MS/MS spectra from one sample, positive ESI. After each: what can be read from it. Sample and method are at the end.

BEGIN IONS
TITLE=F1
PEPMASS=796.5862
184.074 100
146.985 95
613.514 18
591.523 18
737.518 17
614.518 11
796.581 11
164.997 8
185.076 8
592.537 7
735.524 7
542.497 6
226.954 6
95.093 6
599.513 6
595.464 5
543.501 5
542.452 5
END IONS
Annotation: C45H83NO8P+; most likely C45H82NO8P as [M+H]+. No structure assigned. Likely class: Glycerophospholipids. Confidence 0.84. Eluted at 11.7 min.
Peak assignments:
146.985 = C4H4O4P+
164.997 = C4H6O5P+
542.497 = C36H64NO2+
543.501 = C33H67O5+
614.518 = C39H68NO4+
737.518 = C42H74O8P+ (loss of C3H9N)
796.581 = precursor

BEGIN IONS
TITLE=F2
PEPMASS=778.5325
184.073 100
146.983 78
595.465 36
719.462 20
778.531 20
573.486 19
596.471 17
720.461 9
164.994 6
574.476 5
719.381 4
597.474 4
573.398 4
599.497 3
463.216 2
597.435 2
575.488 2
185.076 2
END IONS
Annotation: Ion formula probably C42H78NNaO8P+. Likely class: Glycerophospholipids. Confidence 0.87. Eluted at 11.9 min.
Peak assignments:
146.983 = C2H5NaO4P+
719.462 = C39H69NaO8P+ (loss of C3H9N)
720.461 = C38H68NNaO8P+ (loss of C4H10)
778.531 = precursor

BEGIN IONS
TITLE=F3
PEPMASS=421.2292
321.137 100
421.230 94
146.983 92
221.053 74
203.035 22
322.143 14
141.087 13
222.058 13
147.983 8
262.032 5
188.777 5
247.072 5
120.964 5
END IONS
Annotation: C18H39NaO7P+; most likely C18H39O7P as [M+Na]+. No structure assigned. Eluted at 11.9 min.

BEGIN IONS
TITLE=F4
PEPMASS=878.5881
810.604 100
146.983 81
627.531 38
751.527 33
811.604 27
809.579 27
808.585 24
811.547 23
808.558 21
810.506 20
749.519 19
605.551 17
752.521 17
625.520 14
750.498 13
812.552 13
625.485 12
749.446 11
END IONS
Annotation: Ion formula probably C47H86NNaO10P+. This ion alone may not settle the call. Confidence 0.65. Eluted at 11.9 min.
Peak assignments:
749.446 = C39H67NaO10P+

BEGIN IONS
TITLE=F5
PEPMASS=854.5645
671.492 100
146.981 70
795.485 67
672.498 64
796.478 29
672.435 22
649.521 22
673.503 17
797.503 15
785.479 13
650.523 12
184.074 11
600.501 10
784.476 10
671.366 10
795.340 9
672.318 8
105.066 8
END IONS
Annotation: Ion formula probably C48H82NNaO8P+. This ion alone may not settle the call. Eluted at 12.1 min.

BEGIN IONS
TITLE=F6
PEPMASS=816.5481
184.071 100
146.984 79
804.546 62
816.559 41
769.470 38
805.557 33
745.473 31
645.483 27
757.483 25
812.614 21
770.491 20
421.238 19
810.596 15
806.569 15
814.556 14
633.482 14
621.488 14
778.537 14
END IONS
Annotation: Ion formula probably C45H80NNaO8P+. This ion alone may not settle the call. Confidence 0.65. Eluted at 12.1 min.
Peak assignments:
757.483 = C42H71NaO8P+ (loss of C3H9N)

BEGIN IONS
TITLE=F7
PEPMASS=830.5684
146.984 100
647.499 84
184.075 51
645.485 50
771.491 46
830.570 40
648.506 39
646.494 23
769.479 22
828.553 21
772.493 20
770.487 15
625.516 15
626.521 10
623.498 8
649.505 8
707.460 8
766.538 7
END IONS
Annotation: Probably PC 38:5, C46H82NO8P, as [M+Na]+. A better scan would help confirm this. Confidence 0.71. Eluted at 12.3 min.
Peak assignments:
146.984 = C4H4O4P+
771.491 = C43H73NaO8P+ (loss of C3H9N)
830.570 = precursor

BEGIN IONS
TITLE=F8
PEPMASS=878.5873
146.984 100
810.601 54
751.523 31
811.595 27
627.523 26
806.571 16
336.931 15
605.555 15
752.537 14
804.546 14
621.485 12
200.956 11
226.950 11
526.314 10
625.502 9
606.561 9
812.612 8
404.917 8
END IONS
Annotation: Ion formula probably C47H86NNaO10P+. This ion alone may not settle the call. Confidence 0.68. Eluted at 12.3 min.
Peak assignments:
200.956 = C4H3NaO6P+
804.546 = C44H80NNaO8P+ (loss of C3H6O2)

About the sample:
Source given for the study: animalia
Mass spectrometer: maXis
Preparation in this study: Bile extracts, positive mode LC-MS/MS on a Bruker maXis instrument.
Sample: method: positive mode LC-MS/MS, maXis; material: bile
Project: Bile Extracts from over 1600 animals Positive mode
